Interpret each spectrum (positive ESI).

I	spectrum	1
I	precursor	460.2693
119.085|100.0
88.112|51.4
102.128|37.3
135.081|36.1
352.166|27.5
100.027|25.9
Ion formula probably C26H38NO6+. A better scan would help confirm this. Confidence 0.80. The spectrum may be mixed. Retention 2.6 min. Energy setting: 30.

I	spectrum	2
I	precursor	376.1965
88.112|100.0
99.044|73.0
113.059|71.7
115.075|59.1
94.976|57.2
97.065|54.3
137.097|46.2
Ion formula probably C17H30NO8+. Confidence 0.85. The spectrum may be mixed. Retention 2.6 min. Energy setting: 30.

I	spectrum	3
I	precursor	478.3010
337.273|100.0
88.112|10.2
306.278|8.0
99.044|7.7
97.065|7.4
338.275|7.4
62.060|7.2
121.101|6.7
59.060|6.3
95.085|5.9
Ion formula probably C23H44NO9+. The call may need more than this one scan. Confidence 0.70. The spectrum may be mixed. Retention 2.6 min. Energy setting: 30.

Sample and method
Sample origin: Caenorhabditis elegans
Acquired on: Thermo Orbitrap ID-X Tribrid
Sample: genotype: osm-8(dr170) mutant; medium: NGM plates with OP50, 51 mM NaCl; method: positive mode lipidomics, C18; time: day 1 adult; material: whole worms (day 1 adults); chromatography: Reversed phase; Thermo Accucore Vanquish C18+ UHPLC (100 x 2.1mm, 1.5um)
Study: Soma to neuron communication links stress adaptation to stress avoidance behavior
